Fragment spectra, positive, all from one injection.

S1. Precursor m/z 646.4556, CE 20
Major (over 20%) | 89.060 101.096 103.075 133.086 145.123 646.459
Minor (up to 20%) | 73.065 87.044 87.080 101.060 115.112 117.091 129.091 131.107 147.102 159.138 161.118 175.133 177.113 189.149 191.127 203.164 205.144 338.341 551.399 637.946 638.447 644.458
Likely multiply charged ion. Another ion of the same compound would help confirm this. The spectrum may be mixed. tR 114 s.

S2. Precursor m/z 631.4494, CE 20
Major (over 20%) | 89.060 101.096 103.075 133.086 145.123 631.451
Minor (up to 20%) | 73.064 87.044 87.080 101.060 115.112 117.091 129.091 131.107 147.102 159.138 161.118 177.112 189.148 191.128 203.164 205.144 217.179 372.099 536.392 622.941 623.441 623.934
Likely multiply charged ion. Another ion of the same compound would help confirm this. tR 112 s.

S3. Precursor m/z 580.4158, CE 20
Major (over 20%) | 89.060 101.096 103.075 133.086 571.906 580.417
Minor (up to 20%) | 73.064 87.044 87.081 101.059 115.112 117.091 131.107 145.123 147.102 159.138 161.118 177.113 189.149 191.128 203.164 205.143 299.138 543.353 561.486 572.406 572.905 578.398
Likely multiply charged ion. Another ion of the same compound would help confirm this. tR 113 s.

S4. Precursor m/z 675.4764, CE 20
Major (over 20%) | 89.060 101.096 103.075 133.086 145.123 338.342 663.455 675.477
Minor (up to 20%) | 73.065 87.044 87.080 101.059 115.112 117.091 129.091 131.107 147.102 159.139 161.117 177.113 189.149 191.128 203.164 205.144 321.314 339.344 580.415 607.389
Likely multiply charged ion. Another ion of the same compound would help confirm this. The spectrum may be mixed. tR 114 s.

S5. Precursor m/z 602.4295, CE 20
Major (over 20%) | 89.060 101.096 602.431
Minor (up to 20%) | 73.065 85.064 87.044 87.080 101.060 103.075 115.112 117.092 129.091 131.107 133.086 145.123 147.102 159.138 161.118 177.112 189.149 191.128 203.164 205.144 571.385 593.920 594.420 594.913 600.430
Likely multiply charged ion. Another ion of the same compound would help confirm this. tR 113 s.

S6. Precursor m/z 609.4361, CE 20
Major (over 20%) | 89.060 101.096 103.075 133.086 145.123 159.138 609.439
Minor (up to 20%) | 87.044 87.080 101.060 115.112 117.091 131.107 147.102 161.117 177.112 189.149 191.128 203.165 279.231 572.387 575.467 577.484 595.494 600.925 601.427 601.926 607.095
Likely multiply charged ion. Another ion of the same compound would help confirm this. tR 113 s.

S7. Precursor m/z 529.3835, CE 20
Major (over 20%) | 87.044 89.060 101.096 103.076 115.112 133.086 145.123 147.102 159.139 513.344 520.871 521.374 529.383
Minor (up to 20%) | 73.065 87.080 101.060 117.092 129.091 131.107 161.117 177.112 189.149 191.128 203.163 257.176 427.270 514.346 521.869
Likely multiply charged ion. Another ion of the same compound would help confirm this. tR 113 s.

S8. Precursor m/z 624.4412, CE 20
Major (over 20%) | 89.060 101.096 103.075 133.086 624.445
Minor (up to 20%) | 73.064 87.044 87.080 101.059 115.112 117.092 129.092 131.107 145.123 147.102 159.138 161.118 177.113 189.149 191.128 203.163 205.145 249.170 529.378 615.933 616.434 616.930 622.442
Likely multiply charged ion. Another ion of the same compound would help confirm this. tR 114 s.

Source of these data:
Sample origin: Homo sapiens
Acquired on: Bruker Impact II QqTOF
Preparation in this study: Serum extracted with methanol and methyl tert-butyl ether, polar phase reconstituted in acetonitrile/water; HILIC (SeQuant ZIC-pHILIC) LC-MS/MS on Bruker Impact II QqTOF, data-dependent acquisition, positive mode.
Material: serum
Method: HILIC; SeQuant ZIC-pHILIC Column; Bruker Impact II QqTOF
Clinical group: decompensated NAFLD-related cirrhosis
Sample metadata: chromatography: HILIC; SeQuant ZIC-pHILIC Column
Title: Cirrhosis-related metabolomics study
